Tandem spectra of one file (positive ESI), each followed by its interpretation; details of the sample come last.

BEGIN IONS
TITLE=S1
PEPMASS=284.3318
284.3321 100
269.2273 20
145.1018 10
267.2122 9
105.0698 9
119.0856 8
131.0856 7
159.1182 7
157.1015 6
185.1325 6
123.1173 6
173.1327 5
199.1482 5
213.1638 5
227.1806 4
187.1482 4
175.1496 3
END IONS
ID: Unassigned. Retention time: 18.0 min.

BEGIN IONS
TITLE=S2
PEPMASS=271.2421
271.2423 100 C20H31+ precursor
269.2267 34
95.0850 33 C7H11+ loss of C13H20
119.0851 32 C9H11+ loss of C11H20
147.1167 32
107.0851 31 C8H11+ loss of C12H20
149.1325 31 C11H17+ loss of C9H14
105.0694 30 C8H9+ loss of C12H22
93.0692 26 C7H9+ loss of C13H22
133.1009 23
121.1008 23
175.1484 22 C13H19+ loss of C7H12
109.1008 20 C8H13+ loss of C12H18
145.1009 20
135.1169 20
81.0689 19 C6H9+ loss of C14H22
123.1166 18 C9H15+ loss of C11H16
159.1169 17
END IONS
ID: The ion is C20H31+. Retention time: 18.0 min.

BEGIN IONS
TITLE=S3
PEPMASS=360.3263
105.0693 100 C8H9+
360.3261 65 C24H42NO+ precursor
122.0961 14 C8H12N+
106.0729 8
358.3680 7
79.0535 4
95.0850 2
256.2635 2
88.0753 1
END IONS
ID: [M+H]+ of C24H41NO; probably C16 0 N-Acyl 2-phenylethylamine, CCCCCCCCCCCCCCCC(=O)NCCc1ccccc1 or a near isomer. Class: Fatty Acyls. Retention time: 18.1 min.
Possible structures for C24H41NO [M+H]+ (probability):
C16 0 N-Acyl 2-phenylethylamine, CCCCCCCCCCCCCCCC(=O)NCCc1ccccc1 0.79
not listed 0.21

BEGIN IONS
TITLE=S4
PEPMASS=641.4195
641.4189 100 C42H57O5+ precursor
165.0914 15 C10H13O2+
221.1541 13
549.3568 13 C35H49O5+ loss of C7H8
157.1007 11
121.1011 10
119.0855 10 C9H11+
145.1012 10
215.1432 10 C15H19O+
203.1433 9 C14H19O+
149.0964 9 C10H13O+
171.1166 9
133.1013 8
159.1164 8
107.0853 8 C8H11+
143.0856 8 C11H11+
183.1169 7
209.1337 7
END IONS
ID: The ion is C42H57O5+. Retention time: 18.1 min.
Possible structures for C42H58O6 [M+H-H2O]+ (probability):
Fucoxanthin, CC(=O)OC1CC(C)(C)C(=C=CC(C)=CC=CC(C)=CC=CC=C(C)C=CC=C(C)C(=O)CC23OC2(C)CC(O)CC3(C)C)C(C)(O)C1 0.23
not listed 0.77

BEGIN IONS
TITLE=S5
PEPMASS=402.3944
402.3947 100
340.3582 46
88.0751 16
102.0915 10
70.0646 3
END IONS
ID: The ion is C24H52NO3+. Retention time: 18.1 min.

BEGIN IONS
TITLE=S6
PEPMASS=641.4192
641.4196 100 C42H57O5+ precursor
221.1548 13
165.0921 13
549.3560 12 C35H49O5+ loss of C7H8
121.1006 10
145.1010 10
215.1437 10
157.1017 10
171.1173 9
133.1015 9
159.1174 9
107.0853 8 C8H11+
149.0964 7 C10H13O+
109.1009 7 C8H13+
203.1434 7 C14H19O+
197.1333 7
195.1180 7
143.0856 7 C11H11+
END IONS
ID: The ion is C42H57O5+. Retention time: 18.2 min.
Possible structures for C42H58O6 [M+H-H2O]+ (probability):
Fucoxanthin, CC(=O)OC1CC(C)(C)C(=C=CC(C)=CC=CC(C)=CC=CC=C(C)C=CC=C(C)C(=O)CC23OC2(C)CC(O)CC3(C)C)C(C)(O)C1 0.23
not listed 0.77

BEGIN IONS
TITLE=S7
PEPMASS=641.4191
641.4194 100 C42H57O5+ precursor
221.1547 13
119.0857 13 C9H11+
121.1016 13
145.1019 13
549.3572 12 C35H49O5+ loss of C7H8
165.0913 12 C10H13O2+
157.1014 12
203.1434 12 C14H19O+
215.1433 11 C15H19O+
171.1165 10
133.1009 9
159.1166 9
149.0963 8 C10H13O+
143.0849 8 C11H11+
209.1340 8
131.0857 7
197.1337 6
END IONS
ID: The ion is C42H57O5+. Retention time: 18.2 min.
Possible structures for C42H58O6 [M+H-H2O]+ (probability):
Fucoxanthin, CC(=O)OC1CC(C)(C)C(=C=CC(C)=CC=CC(C)=CC=CC=C(C)C=CC=C(C)C(=O)CC23OC2(C)CC(O)CC3(C)C)C(C)(O)C1 0.23
not listed 0.77

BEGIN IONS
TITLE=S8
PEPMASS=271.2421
271.2419 100 C20H31+ precursor
269.2262 76
119.0852 33 C9H11+ loss of C11H20
95.0848 30 C7H11+ loss of C13H20
147.1165 29
107.0852 29 C8H11+ loss of C12H20
105.0694 25 C8H9+ loss of C12H22
133.1008 25
121.1009 23
93.0693 23 C7H9+ loss of C13H22
81.0690 22 C6H9+ loss of C14H22
159.1164 22
145.1010 21
109.1009 20 C8H13+ loss of C12H18
149.1323 20 C11H17+ loss of C9H14
135.1167 19
175.1484 19 C13H19+ loss of C7H12
173.1327 19
END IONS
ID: The ion is C20H31+. Retention time: 18.2 min.

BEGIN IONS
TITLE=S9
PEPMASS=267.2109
267.2114 100 C20H27+ precursor
213.1642 45
145.1013 45
119.0855 42 C9H11+ loss of C11H16
171.1166 40
185.1330 39
157.1011 37
105.0694 31 C8H9+ loss of C12H18
131.0852 30
199.1484 28 C15H19+ loss of C5H8
143.0855 26 C11H11+ loss of C9H16
169.1015 25
197.1330 25
183.1167 23
155.0854 19 C12H11+ loss of C8H16
123.1163 18 C9H15+ loss of C11H12
81.0691 18 C6H9+ loss of C14H18
161.1321 11 C12H17+ loss of C8H10
END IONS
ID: The ion is C20H27+. Retention time: 18.2 min.

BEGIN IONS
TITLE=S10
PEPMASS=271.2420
271.2422 100 C20H31+ precursor
269.2264 74
119.0853 41 C9H11+ loss of C11H20
95.0851 39 C7H11+ loss of C13H20
107.0851 38 C8H11+ loss of C12H20
147.1166 36
105.0695 36 C8H9+ loss of C12H22
93.0692 29 C7H9+ loss of C13H22
145.1009 29
133.1009 28
149.1323 27 C11H17+ loss of C9H14
81.0691 26 C6H9+ loss of C14H22
121.1012 26
135.1169 26
109.1009 25 C8H13+ loss of C12H18
123.1167 24 C9H15+ loss of C11H16
159.1165 24
175.1485 20 C13H19+ loss of C7H12
END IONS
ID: The ion is C20H31+. Retention time: 18.2 min.

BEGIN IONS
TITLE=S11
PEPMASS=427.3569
427.3568 100 C29H47O2+ precursor
95.0850 20 C7H11+
109.1005 17 C8H13+
97.1007 14 C7H13+
175.1116 13 C12H15O+
135.1175 10
81.0688 10 C6H9+
121.1010 10
409.3473 9
147.1171 9
159.1166 8
119.0857 8 C9H11+
411.3256 7 C28H43O2+ loss of CH4
123.1168 6 C9H15+
161.1329 5 C12H17+
137.1324 5 C10H17+
185.1330 4
229.1606 4
END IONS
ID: Ion C29H47O2+, likely [M+H]+ of C29H46O2; structure open. Class: Steroids and steroid derivatives. Retention time: 18.2 min.

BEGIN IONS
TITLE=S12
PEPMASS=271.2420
271.2420 100 C20H31+ precursor
269.2265 63
119.0852 40 C9H11+ loss of C11H20
95.0849 38 C7H11+ loss of C13H20
107.0854 36 C8H11+ loss of C12H20
147.1167 32
105.0693 30 C8H9+ loss of C12H22
93.0693 29 C7H9+ loss of C13H22
133.1011 27
121.1009 26
81.0691 26 C6H9+ loss of C14H22
159.1170 24
135.1167 24
145.1012 24
109.1010 23 C8H13+ loss of C12H18
149.1324 22 C11H17+ loss of C9H14
175.1477 20 C13H19+ loss of C7H12
123.1165 20 C9H15+ loss of C11H16
END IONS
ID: The ion is C20H31+. Retention time: 18.2 min.

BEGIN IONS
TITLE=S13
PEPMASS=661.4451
283.2059 100 C20H27O+
301.2163 42 C20H29O2+
265.1956 21
255.2112 11
223.1487 8
185.1325 7
209.1327 7 C16H17+
121.1008 7
661.4495 6 C42H61O6+ precursor
199.1480 6 C15H19+
157.1013 6
133.1008 5
171.1168 5
225.1640 5 C17H21+
173.1324 5
111.0799 5 C7H11O+
95.0849 5 C7H11+
145.1011 5
END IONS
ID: Tentative composition C42H61O6+. Retention time: 18.3 min.

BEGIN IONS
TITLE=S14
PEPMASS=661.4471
283.2061 100 C20H27O+
301.2169 45
265.1957 24
255.2122 13
223.1493 8
209.1332 8
185.1324 8
145.1008 8
109.1009 8 C8H13+
133.1013 8
173.1332 8
157.1010 7
119.0851 7 C9H11+
135.1169 6
95.0854 6 C7H11+
199.1488 6
197.1324 6
171.1177 6
END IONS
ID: Tentative composition C42H61O6+. Retention time: 18.3 min.

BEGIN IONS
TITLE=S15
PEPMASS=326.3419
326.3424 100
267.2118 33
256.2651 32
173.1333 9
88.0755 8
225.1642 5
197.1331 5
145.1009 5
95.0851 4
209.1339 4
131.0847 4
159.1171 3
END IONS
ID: Tentative composition C21H44NO+. The call may need more than this one scan. Retention time: 18.3 min.

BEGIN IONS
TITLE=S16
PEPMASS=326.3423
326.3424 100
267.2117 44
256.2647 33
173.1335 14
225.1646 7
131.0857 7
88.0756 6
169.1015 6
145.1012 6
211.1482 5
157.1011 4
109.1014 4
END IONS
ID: Fragments with one fitting formula: 109.1014 C8H13+, 88.0756 C4H10NO+. Retention time: 18.4 min.

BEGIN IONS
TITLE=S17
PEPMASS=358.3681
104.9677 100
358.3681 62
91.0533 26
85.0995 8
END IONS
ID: Tentative composition C22H48NO2+. Much of the strong signal is not assigned to this ion. Retention time: 18.4 min.

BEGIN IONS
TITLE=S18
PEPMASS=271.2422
271.2425 100 C20H31+ precursor
269.2267 37
119.0853 28 C9H11+ loss of C11H20
95.0851 27 C7H11+ loss of C13H20
147.1172 26
107.0851 25 C8H11+ loss of C12H20
105.0695 24 C8H9+ loss of C12H22
123.1168 21 C9H15+ loss of C11H16
121.1010 21
81.0693 21 C6H9+ loss of C14H22
93.0694 19 C7H9+ loss of C13H22
145.1012 19
149.1326 19 C11H17+ loss of C9H14
133.1010 19
109.1009 18 C8H13+ loss of C12H18
159.1171 18
175.1483 16 C13H19+ loss of C7H12
135.1169 15
END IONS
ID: The ion is C20H31+. Retention time: 18.4 min.

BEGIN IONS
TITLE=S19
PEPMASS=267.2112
267.2108 100 C20H27+ precursor
213.1638 45 C16H21+ loss of C4H6
105.0694 42 C8H9+ loss of C12H18
185.1338 41
119.0851 39 C9H11+ loss of C11H16
145.1009 38
131.0860 37
143.0856 33 C11H11+ loss of C9H16
157.1012 33
171.1170 33
199.1479 29 C15H19+ loss of C5H8
109.1011 26 C8H13+ loss of C12H14
81.0692 21 C6H9+ loss of C14H18
123.1164 20 C9H15+ loss of C11H12
227.1792 11 C17H23+ loss of C3H4
END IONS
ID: Tentative composition C20H27+. Another ion of the same compound would help confirm this. Retention time: 18.4 min.

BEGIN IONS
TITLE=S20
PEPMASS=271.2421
271.2426 100 C20H31+ precursor
269.2272 27
147.1168 23
107.0853 22 C8H11+ loss of C12H20
119.0853 22 C9H11+ loss of C11H20
123.1167 21 C9H15+ loss of C11H16
95.0851 20 C7H11+ loss of C13H20
149.1326 20 C11H17+ loss of C9H14
81.0692 18 C6H9+ loss of C14H22
105.0695 18 C8H9+ loss of C12H22
93.0693 17 C7H9+ loss of C13H22
121.1010 17
145.1010 17
109.1011 17 C8H13+ loss of C12H18
133.1010 16
175.1485 15 C13H19+ loss of C7H12
159.1170 14
135.1168 14
END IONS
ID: The ion is C20H31+. Retention time: 18.5 min.

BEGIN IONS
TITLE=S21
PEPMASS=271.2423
271.2424 100 C20H31+ precursor
269.2268 25
119.0854 22 C9H11+ loss of C11H20
147.1170 22
107.0852 21 C8H11+ loss of C12H20
95.0850 21 C7H11+ loss of C13H20
105.0695 21 C8H9+ loss of C12H22
123.1169 21 C9H15+ loss of C11H16
81.0692 21 C6H9+ loss of C14H22
145.1012 19
149.1326 18 C11H17+ loss of C9H14
93.0696 18 C7H9+ loss of C13H22
133.1012 18
109.1011 17 C8H13+ loss of C12H18
121.1010 16
135.1167 15
159.1172 15
175.1485 15 C13H19+ loss of C7H12
END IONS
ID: The ion is C20H31+. Retention time: 18.5 min.

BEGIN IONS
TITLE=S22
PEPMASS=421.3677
421.3675 100 C27H49O3+ precursor
403.3580 17
137.0597 15 C8H9O2+
83.0484 13 C5H7O+
95.0852 10 C7H11+
109.1009 6 C8H13+
161.0962 6 C11H13O+
123.0805 6 C8H11O+
119.0855 5 C9H11+
165.1284 5
151.0760 5
END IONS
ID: The ion is C27H49O3+. Retention time: 18.5 min.

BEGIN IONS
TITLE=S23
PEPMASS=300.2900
300.2900 100 C18H38NO2+ precursor
298.3471 33
85.1004 12 C6H13+
95.0853 11 C7H11+
71.0846 8 C5H11+
135.1164 8
119.0849 8 C9H11+ loss of C9H27NO2
107.0845 8 C8H11+ loss of C10H27NO2
159.1171 6
147.1171 6
185.1332 5
257.2484 4
END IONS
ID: The ion is C18H38NO2+. Retention time: 18.6 min.

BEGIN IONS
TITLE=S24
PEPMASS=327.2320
267.2113 100
173.1321 40
131.0848 23
327.2314 21 C22H31O2+ precursor
225.1654 19
169.1012 17
145.1021 16
183.1164 16
209.1322 14 C16H17+ loss of C6H14O2
197.1326 13
105.0695 13 C8H9+
109.1009 13 C8H13+
157.1010 12
175.1477 5 C13H19+ loss of C9H12O2
END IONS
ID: The ion is C22H31O2+. Retention time: 18.7 min.

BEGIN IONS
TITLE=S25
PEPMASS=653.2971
653.2950 100 C37H41N4O7+ precursor
579.2604 49
465.2284 15
503.2444 11
95.0858 4 C7H11+
109.1004 4 C8H13+
END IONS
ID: Ion C37H41N4O7+, likely [M+H]+ of C37H40N4O7; structure open. Class: Tetrapyrroles and derivatives. A better scan would help confirm this. Retention time: 18.7 min.
Possible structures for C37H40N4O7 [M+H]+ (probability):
C=Cc1c(C)c2cc3nc(c4c5nc(cc6[nH]c(cc1[nH]2)c(C)c6CC)C(C)=C5C(=O)OC4(OC)C(=O)OC)C(CCC(=O)OC)C3C 0.27
C=Cc1c2[nH]c(c1C)C=C1N=C(C(=C(O)C(=O)OC)C3=NC(=CC4=NC(=C2)C(C)=C4CC)C(C)=C3C(=O)OC)C(CCC(=O)OC)C1C 0.22
CCC1=C(C=O)c2cc3[nH]c(cc4nc(c5c6[nH]c(cc1n2)c(C)c6C(=O)C5(OC)C(=O)OC)C(CCC(=O)OC)C4C)c(C)c3CC (in silico) 0.03
not listed 0.48

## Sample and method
Organism: Dictyota pulchella
Mass spectrometer: impact II
Preparation in this study: Organic extracts (MeOH; BuOH and EtOAc fractions of Dichothrix) analyzed by LC-MS/MS on a Bruker impact II.
Study: Sea Urchin Feeding studies
